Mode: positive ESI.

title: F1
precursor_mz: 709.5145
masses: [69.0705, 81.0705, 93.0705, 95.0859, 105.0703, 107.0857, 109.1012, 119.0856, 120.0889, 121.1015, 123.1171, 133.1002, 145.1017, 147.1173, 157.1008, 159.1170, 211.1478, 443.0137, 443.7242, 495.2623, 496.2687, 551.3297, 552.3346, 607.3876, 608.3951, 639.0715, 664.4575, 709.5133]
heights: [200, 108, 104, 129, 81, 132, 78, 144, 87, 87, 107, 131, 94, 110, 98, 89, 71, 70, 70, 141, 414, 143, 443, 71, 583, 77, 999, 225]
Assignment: Precursor loses C2H7N to 664.4575. By mass alone: 159.1170 C12H15+, 147.1173 C11H15+, 145.1017 C11H13+, 123.1171 C9H15+, 121.1015 C9H13+, 119.0856 C9H11+, 109.1012 C8H13+, 107.0857 C8H11+, 105.0703 C8H9+, 95.0859 C7H11+, 93.0705 C7H9+, 81.0705 C6H9+, 69.0705 C5H9+. tR 18.3 min.

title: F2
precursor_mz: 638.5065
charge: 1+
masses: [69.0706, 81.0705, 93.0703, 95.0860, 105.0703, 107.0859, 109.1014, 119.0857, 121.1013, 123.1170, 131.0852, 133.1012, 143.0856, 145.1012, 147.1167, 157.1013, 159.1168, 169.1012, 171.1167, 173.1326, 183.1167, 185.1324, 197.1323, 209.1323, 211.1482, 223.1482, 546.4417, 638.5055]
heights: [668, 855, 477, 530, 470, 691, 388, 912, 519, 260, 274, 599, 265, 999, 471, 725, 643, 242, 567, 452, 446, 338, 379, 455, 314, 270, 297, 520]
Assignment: By mass alone: 173.1326 C13H17+, 143.0856 C11H11+, 133.1012 C10H13+, 123.1170 C9H15+, 121.1013 C9H13+, 119.0857 C9H11+, 109.1014 C8H13+, 107.0859 C8H11+, 105.0703 C8H9+, 95.0860 C7H11+, 93.0703 C7H9+, 81.0705 C6H9+, 69.0706 C5H9+. tR 18.7 min.

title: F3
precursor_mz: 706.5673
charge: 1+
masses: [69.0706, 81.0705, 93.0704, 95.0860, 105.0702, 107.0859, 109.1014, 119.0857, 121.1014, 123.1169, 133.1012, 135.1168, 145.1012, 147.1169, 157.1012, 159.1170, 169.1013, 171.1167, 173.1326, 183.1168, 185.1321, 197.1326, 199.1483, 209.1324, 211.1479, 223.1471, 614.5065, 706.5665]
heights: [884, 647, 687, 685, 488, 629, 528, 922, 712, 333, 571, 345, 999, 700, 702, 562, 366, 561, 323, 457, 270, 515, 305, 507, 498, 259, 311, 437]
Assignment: By mass alone: 173.1326 C13H17+, 169.1013 C13H13+, 159.1170 C12H15+, 135.1168 C10H15+, 133.1012 C10H13+, 123.1169 C9H15+, 121.1014 C9H13+, 119.0857 C9H11+, 109.1014 C8H13+, 107.0859 C8H11+, 105.0702 C8H9+, 95.0860 C7H11+, 93.0704 C7H9+, 81.0705 C6H9+, 69.0706 C5H9+. tR 18.3 min.

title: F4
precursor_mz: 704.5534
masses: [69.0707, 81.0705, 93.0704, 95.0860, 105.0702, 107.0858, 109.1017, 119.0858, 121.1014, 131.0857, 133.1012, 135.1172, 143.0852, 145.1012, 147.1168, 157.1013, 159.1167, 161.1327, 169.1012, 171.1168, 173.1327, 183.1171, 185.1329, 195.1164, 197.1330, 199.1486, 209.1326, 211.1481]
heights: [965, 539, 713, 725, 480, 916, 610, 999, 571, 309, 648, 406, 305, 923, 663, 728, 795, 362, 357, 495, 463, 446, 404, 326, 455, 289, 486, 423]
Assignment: By mass alone: 173.1327 C13H17+, 161.1327 C12H17+, 157.1013 C12H13+, 135.1172 C10H15+, 131.0857 C10H11+, 121.1014 C9H13+, 119.0858 C9H11+, 109.1017 C8H13+, 107.0858 C8H11+, 105.0702 C8H9+, 95.0860 C7H11+, 93.0704 C7H9+, 81.0705 C6H9+, 69.0707 C5H9+. tR 19.1 min.

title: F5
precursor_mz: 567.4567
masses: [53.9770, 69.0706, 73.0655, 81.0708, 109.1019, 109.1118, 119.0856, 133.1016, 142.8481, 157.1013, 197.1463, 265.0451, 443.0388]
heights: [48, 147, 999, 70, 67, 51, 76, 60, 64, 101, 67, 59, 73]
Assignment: Tentative formulas, best first: C41H59O+, score 0.83. Under C41H59O+: fragment formulas: 157.1013 C12H13+, 133.1016 C10H13+, 119.0856 C9H11+, 109.1019 C8H13+, 81.0708 C6H9+, 73.0655 C4H9O+, 69.0706 C5H9+. tR 19.1 min.

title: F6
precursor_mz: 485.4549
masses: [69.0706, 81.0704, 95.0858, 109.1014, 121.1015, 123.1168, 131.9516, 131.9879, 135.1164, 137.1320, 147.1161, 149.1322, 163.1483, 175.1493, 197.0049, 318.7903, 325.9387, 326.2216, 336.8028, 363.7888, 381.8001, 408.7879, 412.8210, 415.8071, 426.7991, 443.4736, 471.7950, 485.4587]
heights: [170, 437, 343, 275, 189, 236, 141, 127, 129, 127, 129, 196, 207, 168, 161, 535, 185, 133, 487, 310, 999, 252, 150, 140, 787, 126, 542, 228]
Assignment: By mass alone: 163.1483 C12H19+, 123.1168 C9H15+, 121.1015 C9H13+, 109.1014 C8H13+, 95.0858 C7H11+, 81.0704 C6H9+, 69.0706 C5H9+. tR 18.8 min.

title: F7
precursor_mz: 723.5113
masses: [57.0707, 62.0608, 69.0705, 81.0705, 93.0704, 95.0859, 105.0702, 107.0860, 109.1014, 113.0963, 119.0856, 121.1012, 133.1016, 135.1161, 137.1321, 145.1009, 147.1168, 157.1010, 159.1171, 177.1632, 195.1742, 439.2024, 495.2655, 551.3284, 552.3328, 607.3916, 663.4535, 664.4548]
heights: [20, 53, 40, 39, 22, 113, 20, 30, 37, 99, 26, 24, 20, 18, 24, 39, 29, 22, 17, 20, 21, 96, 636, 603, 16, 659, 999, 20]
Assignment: By mass alone: 113.0963 C7H13O+, 95.0859 C7H11+, 62.0608 C2H8NO+. tR 18.3 min.

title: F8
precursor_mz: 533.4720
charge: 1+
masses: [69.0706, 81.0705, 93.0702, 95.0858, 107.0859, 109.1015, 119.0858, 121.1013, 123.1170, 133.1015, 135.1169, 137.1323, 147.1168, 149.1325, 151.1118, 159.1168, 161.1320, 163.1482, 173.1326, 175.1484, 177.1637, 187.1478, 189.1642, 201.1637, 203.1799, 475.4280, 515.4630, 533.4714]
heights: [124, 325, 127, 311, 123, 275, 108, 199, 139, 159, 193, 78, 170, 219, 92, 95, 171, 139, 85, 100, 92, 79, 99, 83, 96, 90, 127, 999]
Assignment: Precursor loses H2O to 515.4630. Tentative formulas, best first: C38H61O+, score 0.85. Under C38H61O+: fragments: 515.4630 C38H59+, 203.1799 C15H23+, 201.1637 C15H21+, 189.1642 C14H21+, 177.1637 C13H21+, 175.1484 C13H19+, 173.1326 C13H17+, 163.1482 C12H19+, 159.1168 C12H15+, 151.1118 C10H15O+, 149.1325 C11H17+, 147.1168 C11H15+, 137.1323 C10H17+, 135.1169 C10H15+, 133.1015 C10H13+, 123.1170 C9H15+, 121.1013 C9H13+, 119.0858 C9H11+, 109.1015 C8H13+, 107.0859 C8H11+, 95.0858 C7H11+, 93.0702 C7H9+, 81.0705 C6H9+, 69.0706 C5H9+. tR 18.9 min.

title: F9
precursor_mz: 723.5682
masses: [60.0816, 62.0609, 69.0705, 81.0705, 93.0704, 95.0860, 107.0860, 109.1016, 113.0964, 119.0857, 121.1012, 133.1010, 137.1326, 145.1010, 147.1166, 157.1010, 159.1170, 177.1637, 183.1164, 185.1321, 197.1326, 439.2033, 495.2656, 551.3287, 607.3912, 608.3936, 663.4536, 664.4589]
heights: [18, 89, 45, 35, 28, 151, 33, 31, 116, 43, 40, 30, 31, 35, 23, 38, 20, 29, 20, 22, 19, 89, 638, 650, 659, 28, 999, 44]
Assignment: By mass alone: 113.0964 C7H13O+, 95.0860 C7H11+. tR 18.3 min.

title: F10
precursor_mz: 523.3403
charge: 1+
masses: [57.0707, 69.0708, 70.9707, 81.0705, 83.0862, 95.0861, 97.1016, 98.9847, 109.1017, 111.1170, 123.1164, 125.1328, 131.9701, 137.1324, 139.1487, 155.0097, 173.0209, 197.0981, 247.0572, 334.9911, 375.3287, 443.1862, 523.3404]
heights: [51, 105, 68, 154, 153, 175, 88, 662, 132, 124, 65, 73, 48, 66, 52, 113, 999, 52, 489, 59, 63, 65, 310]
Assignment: Likely formula C26H51O8P ([M+H]+, ion C26H52O8P+). Class: Glycerophospholipids. (p = 0.80). tR 18.7 min.
Peak formulas, by exact mass: 523.3404 = C26H52O8P+ (precursor) | 173.0209 = C3H10O6P+ | 139.1487 = C10H19+ | 137.1324 = C10H17+ | 125.1328 = C9H17+ | 123.1164 = C9H15+ | 111.1170 = C8H15+ | 109.1017 = C8H13+ | 98.9847 = H4O4P+ | 97.1016 = C7H13+ | 95.0861 = C7H11+ | 83.0862 = C6H11+ | 81.0705 = C6H9+ | 69.0708 = C5H9+ | 57.0707 = C4H9+

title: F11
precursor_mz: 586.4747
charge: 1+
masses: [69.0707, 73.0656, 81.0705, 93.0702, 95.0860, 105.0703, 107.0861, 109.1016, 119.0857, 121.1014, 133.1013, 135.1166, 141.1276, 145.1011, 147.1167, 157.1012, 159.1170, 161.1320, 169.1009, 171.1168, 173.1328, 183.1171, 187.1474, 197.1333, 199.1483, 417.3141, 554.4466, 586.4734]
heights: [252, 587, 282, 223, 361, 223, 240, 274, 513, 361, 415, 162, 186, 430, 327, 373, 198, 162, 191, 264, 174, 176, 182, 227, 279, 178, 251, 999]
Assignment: By mass alone: 173.1328 C13H17+, 159.1170 C12H15+, 141.1276 C9H17O+, 133.1013 C10H13+, 121.1014 C9H13+, 119.0857 C9H11+, 109.1016 C8H13+, 107.0861 C8H11+, 105.0703 C8H9+, 95.0860 C7H11+, 93.0702 C7H9+, 81.0705 C6H9+, 73.0656 C4H9O+, 69.0707 C5H9+. tR 19.0 min.

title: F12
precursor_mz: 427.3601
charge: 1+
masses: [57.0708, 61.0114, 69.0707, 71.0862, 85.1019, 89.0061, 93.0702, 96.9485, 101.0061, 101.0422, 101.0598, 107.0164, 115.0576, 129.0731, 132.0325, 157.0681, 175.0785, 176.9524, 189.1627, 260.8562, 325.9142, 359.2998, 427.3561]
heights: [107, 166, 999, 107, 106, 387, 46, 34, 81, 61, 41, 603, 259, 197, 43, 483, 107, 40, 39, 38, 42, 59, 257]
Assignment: By mass alone: 85.1019 C6H13+, 71.0862 C5H11+, 69.0707 C5H9+. tR 18.9 min.

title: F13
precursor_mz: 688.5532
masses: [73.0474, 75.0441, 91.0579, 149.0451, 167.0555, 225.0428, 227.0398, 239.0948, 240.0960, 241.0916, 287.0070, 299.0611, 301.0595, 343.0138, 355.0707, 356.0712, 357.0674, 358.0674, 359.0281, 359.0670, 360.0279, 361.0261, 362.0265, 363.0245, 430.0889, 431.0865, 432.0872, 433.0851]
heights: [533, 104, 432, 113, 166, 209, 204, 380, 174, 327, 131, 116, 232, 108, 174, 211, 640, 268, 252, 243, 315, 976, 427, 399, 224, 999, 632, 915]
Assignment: By mass alone: 149.0451 C5H9O5+, 75.0441 C3H7O2+. tR 18.4 min.

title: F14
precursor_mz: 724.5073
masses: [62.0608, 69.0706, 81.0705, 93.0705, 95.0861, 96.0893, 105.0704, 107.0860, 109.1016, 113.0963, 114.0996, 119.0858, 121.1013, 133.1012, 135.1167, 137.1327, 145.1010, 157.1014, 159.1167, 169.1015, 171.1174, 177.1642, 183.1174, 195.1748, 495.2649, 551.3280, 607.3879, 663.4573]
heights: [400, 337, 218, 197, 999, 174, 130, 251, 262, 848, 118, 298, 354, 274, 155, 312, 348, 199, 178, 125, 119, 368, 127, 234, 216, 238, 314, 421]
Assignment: By mass alone: 171.1174 C13H15+, 169.1015 C13H13+, 157.1014 C12H13+, 137.1327 C10H17+, 133.1012 C10H13+, 121.1013 C9H13+, 119.0858 C9H11+, 113.0963 C7H13O+, 109.1016 C8H13+, 107.0860 C8H11+, 105.0704 C8H9+, 95.0861 C7H11+, 93.0705 C7H9+, 81.0705 C6H9+, 69.0706 C5H9+, 62.0608 C2H8NO+. tR 18.9 min.

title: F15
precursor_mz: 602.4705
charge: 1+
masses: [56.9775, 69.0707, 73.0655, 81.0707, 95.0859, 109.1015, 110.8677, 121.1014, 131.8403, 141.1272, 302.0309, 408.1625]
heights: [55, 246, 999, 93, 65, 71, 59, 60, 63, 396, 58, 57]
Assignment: By mass alone: 121.1014 C9H13+, 109.1015 C8H13+, 95.0859 C7H11+, 81.0707 C6H9+, 73.0655 C4H9O+. tR 18.5 min.

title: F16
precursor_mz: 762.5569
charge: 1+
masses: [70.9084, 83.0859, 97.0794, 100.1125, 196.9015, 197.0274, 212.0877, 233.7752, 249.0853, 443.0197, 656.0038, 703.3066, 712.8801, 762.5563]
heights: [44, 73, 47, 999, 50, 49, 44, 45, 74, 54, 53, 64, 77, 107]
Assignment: By mass alone: 100.1125 C6H14N+, 83.0859 C6H11+. tR 18.3 min.

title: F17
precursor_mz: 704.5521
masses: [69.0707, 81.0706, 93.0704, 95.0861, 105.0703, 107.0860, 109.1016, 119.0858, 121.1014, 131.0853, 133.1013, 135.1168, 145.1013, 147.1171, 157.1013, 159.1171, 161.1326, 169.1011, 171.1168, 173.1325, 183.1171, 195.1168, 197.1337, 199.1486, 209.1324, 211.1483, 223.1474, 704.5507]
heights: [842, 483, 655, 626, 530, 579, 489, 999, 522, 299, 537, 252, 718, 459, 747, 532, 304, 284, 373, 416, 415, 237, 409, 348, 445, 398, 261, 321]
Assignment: By mass alone: 161.1326 C12H17+, 159.1171 C12H15+, 157.1013 C12H13+, 147.1171 C11H15+, 145.1013 C11H13+, 133.1013 C10H13+, 121.1014 C9H13+, 119.0858 C9H11+, 109.1016 C8H13+, 107.0860 C8H11+, 105.0703 C8H9+, 95.0861 C7H11+, 93.0704 C7H9+, 81.0706 C6H9+, 69.0707 C5H9+. tR 18.4 min.

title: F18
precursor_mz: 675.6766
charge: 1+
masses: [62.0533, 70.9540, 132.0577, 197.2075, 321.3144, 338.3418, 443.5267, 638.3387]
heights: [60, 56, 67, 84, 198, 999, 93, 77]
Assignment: Ion formula probably C44H87N2O2+. tR 18.6 min.

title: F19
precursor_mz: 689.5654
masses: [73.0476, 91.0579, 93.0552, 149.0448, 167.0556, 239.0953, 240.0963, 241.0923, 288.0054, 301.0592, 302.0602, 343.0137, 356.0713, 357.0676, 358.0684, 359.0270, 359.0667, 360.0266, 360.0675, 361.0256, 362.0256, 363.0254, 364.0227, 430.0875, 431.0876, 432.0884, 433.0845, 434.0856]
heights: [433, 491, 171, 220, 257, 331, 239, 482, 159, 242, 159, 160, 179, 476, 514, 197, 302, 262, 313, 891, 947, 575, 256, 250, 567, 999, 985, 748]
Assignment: By mass alone: 93.0552 C3H9O3+. tR 18.3 min.

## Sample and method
Organism: Natronolimnobius baerhuensis
Acquired on: Q Exactive
Strain: JCM 12253
Material: archaeal cells, intact polar lipids
Study: Lipidome of archaea From Hypersaline Lakes1
